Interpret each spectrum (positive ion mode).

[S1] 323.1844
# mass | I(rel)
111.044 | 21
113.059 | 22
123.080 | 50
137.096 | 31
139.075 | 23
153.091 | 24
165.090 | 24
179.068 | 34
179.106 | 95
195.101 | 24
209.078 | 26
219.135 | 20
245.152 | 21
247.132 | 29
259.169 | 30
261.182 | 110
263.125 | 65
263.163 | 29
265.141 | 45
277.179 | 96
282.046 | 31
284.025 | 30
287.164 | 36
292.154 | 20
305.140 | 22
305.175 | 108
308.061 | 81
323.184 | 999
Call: Best ion formula, uncertain: C18H27O5+. The call may need more than this one scan. RT = 398 s.
Annotated peaks: 111.044: C6H7O2+; 113.059: C6H9O2+; 123.080: C8H11O+; 137.096: C9H13O+; 139.075: C8H11O2+; 153.091: C9H13O2+; 165.090: C10H13O2+; 179.106: C11H15O2+; 195.101: C11H15O3+; 245.152: C16H21O2+ loss of C2H6O3; 247.132: C15H19O3+ loss of C3H8O2; 259.169: C17H23O2+ loss of CH2O2 + H2O; 263.163: C16H23O3+ loss of C2H4O2; 265.141: C15H21O4+ loss of C3H6O; 277.179: C17H25O3+ loss of CH2O2; 323.184: precursor

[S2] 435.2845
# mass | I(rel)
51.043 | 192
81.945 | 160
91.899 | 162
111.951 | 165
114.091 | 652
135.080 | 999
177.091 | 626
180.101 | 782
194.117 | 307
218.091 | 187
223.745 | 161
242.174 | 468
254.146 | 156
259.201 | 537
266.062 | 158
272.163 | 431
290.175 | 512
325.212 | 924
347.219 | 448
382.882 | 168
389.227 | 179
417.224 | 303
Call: Best ion formula, uncertain: C24H39N2O5+. RT = 468 s.
Annotated peaks: 114.091: C6H12NO+; 135.080: C9H11O+; 177.091: C11H13O2+; 180.101: C10H14NO2+; 194.117: C11H16NO2+; 242.174: C13H24NO3+; 259.201: C13H27N2O3+; 272.163: C17H22NO2+; 290.175: C17H24NO3+; 325.212: C17H29N2O4+; 347.219: C21H31O4+ loss of C3H8N2O

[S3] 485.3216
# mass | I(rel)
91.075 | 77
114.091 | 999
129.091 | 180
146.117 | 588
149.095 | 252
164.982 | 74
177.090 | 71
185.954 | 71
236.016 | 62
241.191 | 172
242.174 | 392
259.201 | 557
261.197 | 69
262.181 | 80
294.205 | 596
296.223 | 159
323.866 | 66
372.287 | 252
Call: Low-mass fragments fit 149.095 C10H13O+, 146.117 C7H16NO2+, 129.091 C7H13O2+, 114.091 C6H12NO+, 91.075 C4H11O2+. RT = 389 s

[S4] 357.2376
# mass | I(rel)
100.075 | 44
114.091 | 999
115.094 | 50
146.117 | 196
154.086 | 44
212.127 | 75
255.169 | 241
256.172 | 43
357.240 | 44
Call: Ion C18H33N2O5+, likely [M+H]+ of C18H32N2O5; structure open. RT = 397 s.
Annotated peaks: 100.075: C5H10NO+; 114.091: C6H12NO+; 146.117: C7H16NO2+; 154.086: C8H12NO2+; 212.127: C11H18NO3+; 255.169: C13H23N2O3+; 357.240: precursor

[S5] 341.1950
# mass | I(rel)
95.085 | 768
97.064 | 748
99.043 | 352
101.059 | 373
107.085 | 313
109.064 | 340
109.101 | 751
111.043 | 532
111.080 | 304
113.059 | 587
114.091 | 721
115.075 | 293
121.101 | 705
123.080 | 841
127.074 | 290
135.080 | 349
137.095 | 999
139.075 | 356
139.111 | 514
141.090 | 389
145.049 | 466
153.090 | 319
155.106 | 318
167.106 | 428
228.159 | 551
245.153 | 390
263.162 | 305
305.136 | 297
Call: Best ion formula, uncertain: C18H29O6+. RT = 438 s.
Annotated peaks: 95.085: C7H11+; 97.064: C6H9O+; 99.043: C5H7O2+; 101.059: C5H9O2+; 107.085: C8H11+; 109.064: C7H9O+; 109.101: C8H13+; 111.043: C6H7O2+; 111.080: C7H11O+; 113.059: C6H9O2+; 115.075: C6H11O2+; 121.101: C9H13+; 123.080: C8H11O+; 127.074: C7H11O2+; 135.080: C9H11O+; 137.095: C9H13O+; 139.075: C8H11O2+; 139.111: C9H15O+; 141.090: C8H13O2+; 145.049: C6H9O4+; 153.090: C9H13O2+; 155.106: C9H15O2+; 167.106: C10H15O2+; 245.153: C16H21O2+ loss of C2H8O4

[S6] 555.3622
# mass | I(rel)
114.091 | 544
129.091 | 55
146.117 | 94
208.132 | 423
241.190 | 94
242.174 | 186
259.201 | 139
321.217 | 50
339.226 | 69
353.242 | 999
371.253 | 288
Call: Best ion formula, uncertain: C29H51N2O8+. RT = 422 s.
Annotated peaks: 114.091: C6H12NO+; 129.091: C7H13O2+; 146.117: C7H16NO2+; 208.132: C12H18NO2+; 241.190: C13H25N2O2+; 242.174: C13H24NO3+; 259.201: C13H27N2O3+; 321.217: C18H29N2O3+; 339.226: C18H31N2O4+; 353.242: C19H33N2O4+; 371.253: C19H35N2O5+

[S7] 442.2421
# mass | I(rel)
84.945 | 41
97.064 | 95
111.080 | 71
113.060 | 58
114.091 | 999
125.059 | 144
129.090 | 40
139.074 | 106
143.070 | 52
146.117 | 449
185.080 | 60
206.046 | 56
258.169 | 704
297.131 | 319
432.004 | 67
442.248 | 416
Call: Candidate ion formulas, none certain: C22H36NO8+ (score 0.66, explains 79%). Under C22H36NO8+: peaks explained: 297.131 C15H21O6+, 258.169 C13H24NO4+, 185.080 C9H13O4+, 143.070 C7H11O3+, 139.074 C8H11O2+, 129.090 C7H13O2+, 125.059 C7H9O2+, 113.060 C6H9O2+, 111.080 C7H11O+, 97.064 C6H9O+. RT = 446 s

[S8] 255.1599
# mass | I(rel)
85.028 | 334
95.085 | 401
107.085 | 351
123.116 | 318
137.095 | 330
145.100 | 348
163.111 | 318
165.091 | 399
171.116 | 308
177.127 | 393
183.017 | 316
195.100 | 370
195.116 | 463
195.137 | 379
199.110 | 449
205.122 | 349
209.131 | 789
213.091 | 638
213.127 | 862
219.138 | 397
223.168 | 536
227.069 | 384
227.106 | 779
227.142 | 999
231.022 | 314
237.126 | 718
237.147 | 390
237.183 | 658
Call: Best ion formula, uncertain: C14H23O4+. This scan alone may not settle the call. RT = 438 s

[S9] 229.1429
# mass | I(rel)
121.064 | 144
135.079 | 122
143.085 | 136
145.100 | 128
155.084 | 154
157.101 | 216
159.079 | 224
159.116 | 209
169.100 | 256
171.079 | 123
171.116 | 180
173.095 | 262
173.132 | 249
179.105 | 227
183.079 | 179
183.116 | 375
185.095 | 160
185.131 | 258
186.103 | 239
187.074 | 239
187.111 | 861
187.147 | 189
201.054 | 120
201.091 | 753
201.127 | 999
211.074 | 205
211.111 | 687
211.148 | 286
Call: Best ion formula, uncertain: C12H21O4+. This ion alone may not settle the call. RT = 402 s

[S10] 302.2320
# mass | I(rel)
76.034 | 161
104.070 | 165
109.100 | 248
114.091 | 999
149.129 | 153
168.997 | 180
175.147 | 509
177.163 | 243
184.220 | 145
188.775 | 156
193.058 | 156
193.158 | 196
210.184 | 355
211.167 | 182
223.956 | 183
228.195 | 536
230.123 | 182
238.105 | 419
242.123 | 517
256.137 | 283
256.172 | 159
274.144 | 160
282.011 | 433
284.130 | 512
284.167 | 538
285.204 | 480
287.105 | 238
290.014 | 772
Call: Ion C16H32NO4+, likely [M+H]+ of C16H31NO4; structure open. RT = 412 s

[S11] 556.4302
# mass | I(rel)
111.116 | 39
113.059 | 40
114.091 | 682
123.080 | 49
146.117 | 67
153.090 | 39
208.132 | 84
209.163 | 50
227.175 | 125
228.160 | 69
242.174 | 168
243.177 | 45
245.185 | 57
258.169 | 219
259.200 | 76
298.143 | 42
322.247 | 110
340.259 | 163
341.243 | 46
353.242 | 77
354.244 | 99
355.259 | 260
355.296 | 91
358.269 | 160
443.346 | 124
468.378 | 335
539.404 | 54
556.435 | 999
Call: Candidate ion formulas, none certain: C30H58N3O6+ (score 0.88, explains 88%). Under C30H58N3O6+: fragment formulas: 539.404 C30H55N2O6+, 468.378 C26H50N3O4+, 443.346 C24H47N2O5+, 358.269 C18H36N3O4+, 355.259 C19H35N2O4+, 353.242 C19H33N2O4+, 341.243 C18H33N2O4+, 340.259 C18H34N3O3+, 322.247 C18H32N3O2+, 298.143 C18H20NO3+, 259.200 C13H27N2O3+, 258.169 C13H24NO4+, 245.185 C12H25N2O3+, 242.174 C13H24NO3+, 227.175 C12H23N2O2+, 209.163 C12H21N2O+, 208.132 C12H18NO2+, 153.090 C9H13O2+, 146.117 C7H16NO2+, 123.080 C8H11O+, 114.091 C6H12NO+, 113.059 C6H9O2+, 111.116 C8H15+. RT = 440 s

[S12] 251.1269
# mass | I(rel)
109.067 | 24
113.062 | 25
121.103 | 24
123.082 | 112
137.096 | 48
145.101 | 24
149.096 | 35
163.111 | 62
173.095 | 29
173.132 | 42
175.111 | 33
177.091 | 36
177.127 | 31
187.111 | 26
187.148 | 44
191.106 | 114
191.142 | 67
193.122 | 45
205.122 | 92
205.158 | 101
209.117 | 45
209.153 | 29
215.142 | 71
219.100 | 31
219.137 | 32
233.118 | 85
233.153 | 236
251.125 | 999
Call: Precursor loses C2H2O to 209.117, CH2O2 to 205.122, C2H4O2 to 191.106, C2H2O3 to 177.127. Low-mass fragments fit 173.132 C13H17+, 163.111 C11H15O+, 149.096 C10H13O+, 145.101 C11H13+, 137.096 C9H13O+. RT = 405 s

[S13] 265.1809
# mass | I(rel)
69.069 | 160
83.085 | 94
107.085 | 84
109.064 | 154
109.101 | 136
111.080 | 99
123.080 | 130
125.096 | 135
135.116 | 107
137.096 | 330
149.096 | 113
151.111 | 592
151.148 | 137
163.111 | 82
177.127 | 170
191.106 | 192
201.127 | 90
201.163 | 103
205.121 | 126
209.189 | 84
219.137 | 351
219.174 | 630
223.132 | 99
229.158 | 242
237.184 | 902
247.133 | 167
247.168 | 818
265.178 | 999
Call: Low-mass fragments fit 163.111 C11H15O+, 151.148 C11H19+, 151.111 C10H15O+, 149.096 C10H13O+, 137.096 C9H13O+, 135.116 C10H15+, 125.096 C8H13O+, 123.080 C8H11O+, 111.080 C7H11O+, 109.101 C8H13+, 109.064 C7H9O+, 107.085 C8H11+, 83.085 C6H11+, 69.069 C5H9+. RT = 462 s

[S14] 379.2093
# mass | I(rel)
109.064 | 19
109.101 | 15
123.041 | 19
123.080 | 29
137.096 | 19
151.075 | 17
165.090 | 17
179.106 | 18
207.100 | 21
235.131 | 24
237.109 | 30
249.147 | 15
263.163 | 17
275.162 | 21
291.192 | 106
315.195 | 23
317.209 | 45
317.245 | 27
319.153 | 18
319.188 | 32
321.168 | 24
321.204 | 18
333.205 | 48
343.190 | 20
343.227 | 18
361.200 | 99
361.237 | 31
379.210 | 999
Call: Best ion formula, uncertain: C21H31O6+. This scan alone may not settle the call. RT = 464 s.
Annotated peaks: 109.064: C7H9O+; 109.101: C8H13+; 123.080: C8H11O+; 137.096: C9H13O+; 151.075: C9H11O2+; 165.090: C10H13O2+; 179.106: C11H15O2+; 249.147: C15H21O3+; 263.163: C16H23O3+; 315.195: C20H27O3+ loss of CH2O2 + H2O; 317.209: C20H29O3+ loss of CH2O3; 319.153: C18H23O5+ loss of C3H8O; 319.188: C19H27O4+ loss of C2H4O2; 321.168: C18H25O5+ loss of C3H6O; 321.204: C19H29O4+ loss of C2H2O2; 333.205: C20H29O4+ loss of CH2O2; 343.190: C21H27O4+ loss of 2 H2O; 361.200: C21H29O5+ loss of H2O; 379.210: precursor

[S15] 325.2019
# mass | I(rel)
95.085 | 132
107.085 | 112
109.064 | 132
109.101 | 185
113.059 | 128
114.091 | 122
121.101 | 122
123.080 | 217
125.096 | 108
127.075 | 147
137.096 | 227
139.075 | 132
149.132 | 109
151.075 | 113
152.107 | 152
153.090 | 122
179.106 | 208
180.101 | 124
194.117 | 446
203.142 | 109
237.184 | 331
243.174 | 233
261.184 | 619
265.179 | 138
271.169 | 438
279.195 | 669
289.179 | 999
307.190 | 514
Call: Precursor loses H2O to 307.190, 2 H2O to 289.179, CH2O2 to 279.195, 3 H2O to 271.169. Low-mass fragments fit 152.107 C9H14NO+, 149.132 C11H17+, 139.075 C8H11O2+, 137.096 C9H13O+, 127.075 C7H11O2+, 125.096 C8H13O+, 123.080 C8H11O+, 121.101 C9H13+, 114.091 C6H12NO+, 113.059 C6H9O2+, 109.101 C8H13+, 109.064 C7H9O+, 107.085 C8H11+, 95.085 C7H11+. RT = 426 s

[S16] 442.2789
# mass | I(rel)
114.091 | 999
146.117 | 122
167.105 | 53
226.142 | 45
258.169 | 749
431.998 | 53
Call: Best ion formula, uncertain: C23H40NO7+. RT = 433 s.
Annotated peaks: 114.091: C6H12NO+; 146.117: C7H16NO2+; 167.105: C10H15O2+; 258.169: C13H24NO4+

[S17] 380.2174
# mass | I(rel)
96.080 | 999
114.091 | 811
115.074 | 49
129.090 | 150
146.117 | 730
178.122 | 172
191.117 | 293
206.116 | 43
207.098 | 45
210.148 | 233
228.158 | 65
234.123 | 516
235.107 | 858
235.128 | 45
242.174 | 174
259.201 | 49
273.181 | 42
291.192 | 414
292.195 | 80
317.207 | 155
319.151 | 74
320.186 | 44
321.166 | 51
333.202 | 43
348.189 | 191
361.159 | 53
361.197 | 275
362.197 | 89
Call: Candidate ion formulas, none certain: C19H30N3O5+ (score 0.50, explains 85%). The first would be C19H29N3O5 as [M+H]+. Under C19H30N3O5+: fragment formulas: 348.189 C18H26N3O4+, 273.181 C13H25N2O4+, 259.201 C13H27N2O3+, 242.174 C13H24NO3+, 235.107 C12H15N2O3+, 234.123 C12H16N3O2+, 228.158 C12H22NO3+, 210.148 C12H20NO2+, 191.117 C11H15N2O+, 178.122 C11H16NO+, 146.117 C7H16NO2+, 129.090 C7H13O2+, 114.091 C6H12NO+, 96.080 C6H10N+. RT = 419 s

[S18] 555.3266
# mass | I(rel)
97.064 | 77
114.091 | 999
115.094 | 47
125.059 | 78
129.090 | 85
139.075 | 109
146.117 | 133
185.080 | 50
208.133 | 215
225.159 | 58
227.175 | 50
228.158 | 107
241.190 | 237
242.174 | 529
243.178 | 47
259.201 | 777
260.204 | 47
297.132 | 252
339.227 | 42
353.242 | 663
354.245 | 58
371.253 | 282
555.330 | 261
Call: Best ion formula, uncertain: C28H47N2O9+. RT = 434 s.
Annotated peaks: 97.064: C6H9O+; 114.091: C6H12NO+; 125.059: C7H9O2+; 129.090: C7H13O2+; 139.075: C8H11O2+; 146.117: C7H16NO2+; 185.080: C9H13O4+; 208.133: C12H18NO2+; 225.159: C12H21N2O2+; 227.175: C12H23N2O2+; 228.158: C12H22NO3+; 241.190: C13H25N2O2+; 242.174: C13H24NO3+; 259.201: C13H27N2O3+; 297.132: C15H21O6+; 339.227: C18H31N2O4+; 353.242: C19H33N2O4+; 371.253: C19H35N2O5+; 555.330: precursor

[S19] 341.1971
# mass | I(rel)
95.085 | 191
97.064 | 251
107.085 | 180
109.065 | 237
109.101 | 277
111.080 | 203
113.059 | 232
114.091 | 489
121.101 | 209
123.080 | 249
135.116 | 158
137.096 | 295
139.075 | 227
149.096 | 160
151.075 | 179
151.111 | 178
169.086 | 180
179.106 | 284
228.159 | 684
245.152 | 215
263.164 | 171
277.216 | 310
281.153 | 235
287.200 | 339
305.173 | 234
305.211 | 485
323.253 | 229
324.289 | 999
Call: Low-mass fragments fit 169.086 C9H13O3+, 151.111 C10H15O+, 149.096 C10H13O+, 137.096 C9H13O+, 135.116 C10H15+, 123.080 C8H11O+, 121.101 C9H13+, 114.091 C6H12NO+, 113.059 C6H9O2+, 111.080 C7H11O+, 109.101 C8H13+, 109.065 C7H9O+, 107.085 C8H11+, 97.064 C6H9O+, 95.085 C7H11+. RT = 471 s

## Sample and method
Source given for the study: environmental samples
Acquired on: Q Exactive
Sample: material: deep seawater dissolved organic matter; setting: GOSHIP cruise, Pacific, deep water (>500 m)
Title: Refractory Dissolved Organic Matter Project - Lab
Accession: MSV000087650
